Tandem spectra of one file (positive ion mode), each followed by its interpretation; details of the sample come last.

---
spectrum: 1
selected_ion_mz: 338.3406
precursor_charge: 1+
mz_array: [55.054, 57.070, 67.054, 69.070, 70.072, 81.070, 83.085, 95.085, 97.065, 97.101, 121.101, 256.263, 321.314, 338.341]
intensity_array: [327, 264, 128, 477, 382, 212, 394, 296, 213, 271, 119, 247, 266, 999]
Tentatively the lipid FA 22:1 amide (C22H43NO, [M+H]+). Confidence 0.55. Retention time: 5.6 min.
Peak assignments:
338.341 precursor
321.314 C22H41O+ (loss of NH3)
256.263 C16H34NO+ (loss of C6H10)
121.101 C9H13+
97.101 C7H13+
97.065 C6H9O+
95.085 C7H11+
83.085 C6H11+
81.070 C6H9+
69.070 C5H9+
67.054 C5H7+
57.070 C4H9+
55.054 C4H7+

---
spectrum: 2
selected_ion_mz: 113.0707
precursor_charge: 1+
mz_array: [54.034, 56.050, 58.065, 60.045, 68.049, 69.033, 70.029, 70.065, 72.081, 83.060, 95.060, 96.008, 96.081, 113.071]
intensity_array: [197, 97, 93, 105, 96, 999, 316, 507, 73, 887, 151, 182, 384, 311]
Likely formula C5H8N2O ([M+H]+, ion C5H9N2O+). Confidence 0.72. Retention time: 5.7 min.
Ranked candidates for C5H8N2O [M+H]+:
2H-pyrimidin-1-ylmethanol, OCN1C=CC=NC1 (0.13)
not listed (0.87)
Peak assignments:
113.071 precursor
95.060 C5H7N2+ (loss of H2O)
83.060 C4H7N2+ (loss of CH2O)
70.065 C4H8N+ (loss of HNCO)
70.029 C3H4NO+ (loss of C2H5N)
69.033 C4H5O+ (loss of CH4N2)
68.049 C4H6N+ (loss of CH3NO)
60.045 C2H6NO+ (loss of C3H3N)
58.065 C3H8N+ (loss of C2HNO)
56.050 C3H6N+ (loss of C2H3NO)
54.034 C3H4N+ (loss of C2H5NO)

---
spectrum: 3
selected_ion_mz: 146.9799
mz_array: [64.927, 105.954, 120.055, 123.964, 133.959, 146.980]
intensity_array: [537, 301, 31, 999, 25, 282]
Probably not a sample metabolite as such: magnesium adduct ion, MgC2H4N2O2Cl+. Confidence 0.69. Retention time: 5.5 min.

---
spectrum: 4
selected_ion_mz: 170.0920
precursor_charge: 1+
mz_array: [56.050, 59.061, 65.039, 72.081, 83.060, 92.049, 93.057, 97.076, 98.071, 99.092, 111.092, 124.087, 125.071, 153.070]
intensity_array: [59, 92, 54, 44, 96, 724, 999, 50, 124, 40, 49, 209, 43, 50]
Neutral losses: CH2O2 to 124.087. Candidate ion formulas, none certain: C7H12N3O2+ (88% of fragment height). The first would be C7H11N3O2 as [M+H]+. If C7H12N3O2+: peaks explained: 125.071 C6H9N2O+, 124.087 C6H10N3+, 111.092 C6H11N2+, 99.092 C5H11N2+, 98.071 C4H8N3+, 97.076 C5H9N2+, 92.049 C6H6N+, 83.060 C4H7N2+, 72.081 C4H10N+, 65.039 C5H5+, 59.061 C2H7N2+, 56.050 C3H6N+. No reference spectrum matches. Retention time: 5.3 min.

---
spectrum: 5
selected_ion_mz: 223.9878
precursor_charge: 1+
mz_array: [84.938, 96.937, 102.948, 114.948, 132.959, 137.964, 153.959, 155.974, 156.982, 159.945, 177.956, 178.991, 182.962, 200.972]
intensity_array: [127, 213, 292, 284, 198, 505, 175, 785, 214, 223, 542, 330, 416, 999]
Reads as inorganic or metal-containing ion. Confidence 0.80. Retention time: 5.6 min.

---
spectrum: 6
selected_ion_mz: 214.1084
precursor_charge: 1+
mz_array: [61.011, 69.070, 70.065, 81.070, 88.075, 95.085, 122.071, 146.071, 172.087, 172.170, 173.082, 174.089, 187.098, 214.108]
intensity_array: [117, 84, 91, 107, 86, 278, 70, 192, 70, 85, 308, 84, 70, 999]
Tentative composition C11H12N5+. Confidence 0.83. Retention time: 5.5 min.
Peak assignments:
214.108 precursor
187.098 C10H11N4+ (loss of HCN)
174.089 C9H10N4+•
173.082 C9H9N4+ (loss of C2H3N)
172.087 C10H10N3+ (loss of CH2N2)
146.071 C8H8N3+ (loss of C3H4N2)
122.071 C6H8N3+ (loss of C5H4N2)
81.070 C6H9+
70.065 C4H8N+
69.070 C5H9+

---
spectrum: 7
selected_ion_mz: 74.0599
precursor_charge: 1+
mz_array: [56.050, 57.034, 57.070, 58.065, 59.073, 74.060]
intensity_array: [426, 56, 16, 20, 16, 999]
[M+H]+ of C3H7NO; best candidate, uncertain: Aminoacetone, CC(=O)CN. Confidence 0.52. Retention time: 5.3 min.
Ranked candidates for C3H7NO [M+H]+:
Aminoacetone, CC(=O)CN (0.52)
not listed (0.48)
Peak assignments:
74.060 precursor
57.034 C3H5O+ (loss of NH3)
56.050 C3H6N+ (loss of H2O)

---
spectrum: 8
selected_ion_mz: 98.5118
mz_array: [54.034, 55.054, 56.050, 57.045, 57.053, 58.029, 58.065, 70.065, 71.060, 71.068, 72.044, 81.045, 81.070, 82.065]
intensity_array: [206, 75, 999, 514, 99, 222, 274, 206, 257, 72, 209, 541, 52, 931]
No formula scored well. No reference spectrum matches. Retention time: 5.2 min.

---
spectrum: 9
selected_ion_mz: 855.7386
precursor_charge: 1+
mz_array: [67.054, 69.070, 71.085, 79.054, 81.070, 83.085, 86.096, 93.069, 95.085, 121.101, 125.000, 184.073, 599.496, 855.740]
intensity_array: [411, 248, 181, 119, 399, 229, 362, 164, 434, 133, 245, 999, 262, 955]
By mass alone: 121.101 C9H13+, 95.085 C7H11+, 93.069 C7H9+, 86.096 C5H12N+, 83.085 C6H11+, 81.070 C6H9+, 79.054 C6H7+, 71.085 C5H11+, 69.070 C5H9+, 67.054 C5H7+. No formula scored well. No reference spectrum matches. Retention time: 5.7 min.

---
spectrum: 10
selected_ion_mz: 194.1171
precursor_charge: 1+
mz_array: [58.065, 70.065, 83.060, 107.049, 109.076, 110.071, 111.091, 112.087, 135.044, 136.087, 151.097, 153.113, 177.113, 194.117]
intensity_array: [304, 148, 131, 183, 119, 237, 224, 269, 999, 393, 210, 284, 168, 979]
The ion is C11H16NO2+. Retention time: 5.3 min.

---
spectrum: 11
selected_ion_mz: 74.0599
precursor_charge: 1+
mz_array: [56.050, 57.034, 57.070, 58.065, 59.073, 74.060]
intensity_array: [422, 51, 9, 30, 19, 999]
[M+H]+ of C3H7NO; best candidate, uncertain: Aminoacetone, CC(=O)CN. Confidence 0.51. Retention time: 5.7 min.
Ranked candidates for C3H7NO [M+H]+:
Aminoacetone, CC(=O)CN (0.51)
not listed (0.49)
Peak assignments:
74.060 precursor
57.034 C3H5O+ (loss of NH3)
56.050 C3H6N+ (loss of H2O)

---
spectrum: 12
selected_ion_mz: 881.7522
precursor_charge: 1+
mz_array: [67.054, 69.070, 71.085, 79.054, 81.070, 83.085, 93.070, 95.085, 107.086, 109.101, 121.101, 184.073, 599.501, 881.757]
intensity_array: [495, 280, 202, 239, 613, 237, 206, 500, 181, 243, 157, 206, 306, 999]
By mass alone: 121.101 C9H13+, 109.101 C8H13+, 107.086 C8H11+, 95.085 C7H11+, 93.070 C7H9+, 83.085 C6H11+, 81.070 C6H9+, 79.054 C6H7+, 71.085 C5H11+, 69.070 C5H9+, 67.054 C5H7+. No formula scored well. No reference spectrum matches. Retention time: 5.4 min.

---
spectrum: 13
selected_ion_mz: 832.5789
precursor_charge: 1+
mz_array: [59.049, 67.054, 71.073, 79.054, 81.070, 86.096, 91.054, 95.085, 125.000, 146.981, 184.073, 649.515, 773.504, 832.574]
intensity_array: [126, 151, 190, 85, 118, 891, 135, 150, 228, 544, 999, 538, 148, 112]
Tentative composition C46H84NNaO8P+. Likely class: Glycerophospholipids. Confidence 0.57. Retention time: 5.7 min.
Peak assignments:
832.574 precursor
146.981 C2H5NaO4P+
95.085 C7H11+
91.054 C7H7+
86.096 C5H12N+
81.070 C6H9+
79.054 C6H7+
67.054 C5H7+
59.049 C3H7O+

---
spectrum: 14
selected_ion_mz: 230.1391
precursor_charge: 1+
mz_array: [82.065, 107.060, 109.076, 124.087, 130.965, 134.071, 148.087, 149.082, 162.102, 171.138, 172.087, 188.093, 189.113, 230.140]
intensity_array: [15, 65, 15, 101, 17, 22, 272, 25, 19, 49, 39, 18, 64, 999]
[M+H]+ of C12H15N5; best candidate, uncertain: Cc1cc(Nc2cc(C)nc(C)n2)nc(C)n1. Likely class: Diazines. Confidence 0.59. Retention time: 5.4 min.
Ranked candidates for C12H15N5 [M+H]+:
Cc1cc(Nc2cc(C)nc(C)n2)nc(C)n1 (0.59)
Cc1cc(C)nc(Nc2nc(C)cc(C)n2)n1 (0.05)
not listed (0.36)
Peak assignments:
230.140 precursor
189.113 C10H13N4+ (loss of C2H3N)
188.093 C9H10N5+ (loss of C3H6)
172.087 C10H10N3+ (loss of C2H6N2)
162.102 C9H12N3+ (loss of C3H4N2)
149.082 C7H9N4+ (loss of C5H7N)
148.087 C8H10N3+ (loss of C4H6N2)
134.071 C7H8N3+ (loss of C5H8N2)
124.087 C6H10N3+
109.076 C6H9N2+
107.060 C6H7N2+
82.065 C5H8N+

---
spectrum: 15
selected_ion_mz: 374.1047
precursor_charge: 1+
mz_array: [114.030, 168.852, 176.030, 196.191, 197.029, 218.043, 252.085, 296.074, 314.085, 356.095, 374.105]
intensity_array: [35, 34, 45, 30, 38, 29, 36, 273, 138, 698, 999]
Likely formula C13H21NO10 ([M+Na]+, ion C13H21NNaO10+). Likely class: Organooxygen compounds. Confidence 0.96. Retention time: 5.7 min.
Ranked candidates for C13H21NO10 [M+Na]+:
N-Acetyl-9-O-acetylneuraminic acid, CC(=O)NC1C(O)CC(O)(C(=O)O)OC1C(O)C(O)COC(C)=O (0.21)
CC(=O)NC1C(OC(C)=O)CC(O)(C(=O)O)OC1C(O)C(O)CO (0.18)
7-O-Acetyl-N-acetylneuraminic acid, CC(=O)NC1C(O)CC(O)(C(=O)O)OC1C(OC(C)=O)C(O)CO (0.11)
CC(=O)N(C(C)=O)C1C(O)CC(O)(C(=O)O)OC1C(O)C(O)CO (0.04)
not listed (0.46)
Peak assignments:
374.105 precursor
356.095 C13H19NNaO9+ (loss of H2O)
314.085 C11H17NNaO8+ (loss of C2H4O2)
296.074 C11H15NNaO7+ (loss of C2H6O3)
197.029 C5H9O8+

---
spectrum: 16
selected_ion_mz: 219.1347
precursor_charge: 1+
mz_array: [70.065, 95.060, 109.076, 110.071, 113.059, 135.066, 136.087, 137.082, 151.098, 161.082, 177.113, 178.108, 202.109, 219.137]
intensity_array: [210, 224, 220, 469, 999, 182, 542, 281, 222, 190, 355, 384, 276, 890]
Neutral losses: NH3 to 202.109. By mass alone: 151.098 C7H11N4+, 136.087 C7H10N3+, 135.066 C6H7N4+, 113.059 C6H9O2+, 110.071 C5H8N3+, 70.065 C4H8N+. Possible markers: 110.071 (histidine immonium), 70.065 (proline immonium). No formula scored well. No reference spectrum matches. Retention time: 5.4 min.

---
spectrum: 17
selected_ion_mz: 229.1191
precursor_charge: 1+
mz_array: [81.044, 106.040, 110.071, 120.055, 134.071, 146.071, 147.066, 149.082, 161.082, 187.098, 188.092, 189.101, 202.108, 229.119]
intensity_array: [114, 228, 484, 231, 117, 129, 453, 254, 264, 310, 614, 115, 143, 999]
Tentative composition C11H13N6+. Confidence 0.51. Retention time: 5.4 min.
Peak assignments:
229.119 precursor
202.108 C10H12N5+ (loss of HCN)
189.101 C9H11N5+•
188.092 C9H10N5+ (loss of C2H3N)
187.098 C10H11N4+ (loss of CH2N2)
161.082 C8H9N4+ (loss of C3H4N2)
149.082 C7H9N4+ (loss of C4H4N2)
147.066 C7H7N4+ (loss of C4H6N2)
146.071 C8H8N3+ (loss of C3H5N3)
134.071 C7H8N3+ (loss of C4H5N3)
120.055 C6H6N3+
110.071 C5H8N3+
106.040 C5H4N3+
81.044 C4H5N2+

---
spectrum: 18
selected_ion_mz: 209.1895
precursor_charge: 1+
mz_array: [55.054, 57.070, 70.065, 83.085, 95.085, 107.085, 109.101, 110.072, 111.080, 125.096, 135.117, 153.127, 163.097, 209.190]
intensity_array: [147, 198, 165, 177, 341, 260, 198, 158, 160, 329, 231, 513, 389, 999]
Neutral losses: C4H8 to 153.127. By mass alone: 153.127 C10H17O+, 135.117 C10H15+, 125.096 C8H13O+, 111.080 C7H11O+, 109.101 C8H13+, 107.085 C8H11+, 95.085 C7H11+, 83.085 C6H11+, 57.070 C4H9+, 55.054 C4H7+. No formula scored well. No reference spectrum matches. Retention time: 5.4 min.

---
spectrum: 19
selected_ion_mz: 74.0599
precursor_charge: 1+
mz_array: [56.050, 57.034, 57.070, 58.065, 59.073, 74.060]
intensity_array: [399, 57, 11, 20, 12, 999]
[M+H]+ of C3H7NO; best candidate, uncertain: Aminoacetone, CC(=O)CN. Confidence 0.52. Retention time: 5.5 min.
Ranked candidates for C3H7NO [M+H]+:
Aminoacetone, CC(=O)CN (0.52)
not listed (0.48)
Peak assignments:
74.060 precursor
57.034 C3H5O+ (loss of NH3)
56.050 C3H6N+ (loss of H2O)

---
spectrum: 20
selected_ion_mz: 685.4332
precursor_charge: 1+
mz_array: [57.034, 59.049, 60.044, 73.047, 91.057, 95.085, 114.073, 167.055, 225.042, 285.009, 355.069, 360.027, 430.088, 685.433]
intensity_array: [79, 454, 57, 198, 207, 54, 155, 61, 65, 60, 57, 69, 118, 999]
The ion is C42H63NaO4P+. Another ion of the same compound would help confirm this. Retention time: 5.2 min.

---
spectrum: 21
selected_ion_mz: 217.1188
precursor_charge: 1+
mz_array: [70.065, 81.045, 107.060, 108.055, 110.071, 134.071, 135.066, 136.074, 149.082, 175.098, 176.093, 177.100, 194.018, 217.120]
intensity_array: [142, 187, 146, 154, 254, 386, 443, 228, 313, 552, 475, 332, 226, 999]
Tentative composition C10H13N6+. Confidence 0.77. Retention time: 5.4 min.
Peak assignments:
217.120 precursor
177.100 C8H11N5+•
176.093 C8H10N5+ (loss of C2H3N)
175.098 C9H11N4+ (loss of CH2N2)
149.082 C7H9N4+ (loss of C3H4N2)
136.074 C6H8N4+•
135.066 C6H7N4+ (loss of C4H6N2)
134.071 C7H8N3+ (loss of C3H5N3)
110.071 C5H8N3+
108.055 C5H6N3+
107.060 C6H7N2+
81.045 C4H5N2+
70.065 C4H8N+

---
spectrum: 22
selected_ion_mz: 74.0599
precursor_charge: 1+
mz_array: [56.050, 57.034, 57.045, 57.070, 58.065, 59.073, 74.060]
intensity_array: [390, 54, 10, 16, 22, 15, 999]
[M+H]+ of C3H7NO; best candidate, uncertain: Aminoacetone, CC(=O)CN. Confidence 0.52. Retention time: 5.1 min.
Ranked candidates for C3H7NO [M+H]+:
Aminoacetone, CC(=O)CN (0.52)
not listed (0.48)
Peak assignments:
74.060 precursor
57.034 C3H5O+ (loss of NH3)
56.050 C3H6N+ (loss of H2O)

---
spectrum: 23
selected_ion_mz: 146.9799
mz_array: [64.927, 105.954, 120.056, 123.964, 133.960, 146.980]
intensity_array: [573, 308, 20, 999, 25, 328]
Probably not a sample metabolite as such: magnesium adduct ion, MgC2H4N2O2Cl+. Confidence 0.69. Retention time: 5.2 min.

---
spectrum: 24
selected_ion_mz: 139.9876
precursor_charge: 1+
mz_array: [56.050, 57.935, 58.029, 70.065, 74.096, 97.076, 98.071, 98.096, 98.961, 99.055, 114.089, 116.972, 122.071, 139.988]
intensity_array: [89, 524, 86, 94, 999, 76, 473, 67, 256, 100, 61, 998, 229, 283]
Reads as inorganic or metal-containing ion. This scan alone may not settle the call. Confidence 0.78. Retention time: 5.8 min.

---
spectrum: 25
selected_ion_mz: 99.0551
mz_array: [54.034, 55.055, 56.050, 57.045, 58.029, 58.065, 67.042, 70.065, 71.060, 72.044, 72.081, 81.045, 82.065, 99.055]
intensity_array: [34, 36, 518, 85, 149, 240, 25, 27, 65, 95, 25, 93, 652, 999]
Likely formula C4H6N2O ([M+H]+, ion C4H7N2O+). Confidence 0.87. Retention time: 5.2 min.
Peak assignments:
99.055 precursor
81.045 C4H5N2+ (loss of H2O)
72.044 C3H6NO+ (loss of HCN)
71.060 C3H7N2+ (loss of CO)
58.029 C2H4NO+ (loss of C2H3N)
57.045 C2H5N2+ (loss of C2H2O)
56.050 C3H6N+ (loss of HNCO)
54.034 C3H4N+ (loss of CH3NO)

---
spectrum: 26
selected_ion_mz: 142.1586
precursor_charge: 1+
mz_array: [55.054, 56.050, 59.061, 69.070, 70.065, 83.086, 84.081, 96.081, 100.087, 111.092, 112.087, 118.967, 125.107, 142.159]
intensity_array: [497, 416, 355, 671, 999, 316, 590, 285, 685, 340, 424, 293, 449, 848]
The ion is C9H20N+. Retention time: 5.5 min.

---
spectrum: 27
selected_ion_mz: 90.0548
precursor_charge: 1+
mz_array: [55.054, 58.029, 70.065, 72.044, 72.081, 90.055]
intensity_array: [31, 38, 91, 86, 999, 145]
The ion is C3H8NO2+. Much of the strong signal is not assigned to this ion. Retention time: 5.3 min.

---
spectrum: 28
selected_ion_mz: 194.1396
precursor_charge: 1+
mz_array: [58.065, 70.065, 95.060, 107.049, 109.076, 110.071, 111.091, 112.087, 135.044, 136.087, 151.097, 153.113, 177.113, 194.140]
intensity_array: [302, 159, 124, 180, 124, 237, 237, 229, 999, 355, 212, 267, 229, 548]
Tentative composition C9H16N5+. Confidence 0.83. Retention time: 5.3 min.
Peak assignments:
194.140 precursor
153.113 C7H13N4+ (loss of C2H3N)
151.097 C7H11N4+ (loss of C2H5N)
136.087 C7H10N3+ (loss of C2H6N2)
112.087 C5H10N3+ (loss of C4H6N2)
111.091 C6H11N2+ (loss of C3H5N3)
110.071 C5H8N3+ (loss of C4H8N2)
109.076 C6H9N2+ (loss of C3H7N3)
95.060 C5H7N2+ (loss of C4H9N3)
70.065 C4H8N+
58.065 C3H8N+

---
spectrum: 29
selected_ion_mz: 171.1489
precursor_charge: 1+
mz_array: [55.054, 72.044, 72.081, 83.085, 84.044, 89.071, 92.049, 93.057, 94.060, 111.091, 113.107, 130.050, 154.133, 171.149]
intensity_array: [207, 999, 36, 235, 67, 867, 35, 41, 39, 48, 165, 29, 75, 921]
Likely formula C9H18N2O ([M+H]+, ion C9H19N2O+). Confidence 0.89. Retention time: 5.5 min.
Ranked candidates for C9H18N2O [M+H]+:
3-Cyclohexyl-1,1-dimethylurea, CN(C)C(=O)NC1CCCCC1 (0.28)
not listed (0.72)
Peak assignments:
171.149 precursor
113.107 C6H13N2+ (loss of C3H6O)
111.091 C6H11N2+ (loss of C3H8O)
89.071 C3H9N2O+ (loss of C6H10)
84.044 C4H6NO+ (loss of C5H13N)
83.085 C6H11+ (loss of C3H8N2O)
72.044 C3H6NO+ (loss of C6H13N)
55.054 C4H7+

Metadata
Mass spectrometer: Q Exactive
Run type: blank
Method: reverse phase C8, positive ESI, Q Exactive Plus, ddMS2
Dataset: Mice GIMap Large-Intestine Positive
Accession: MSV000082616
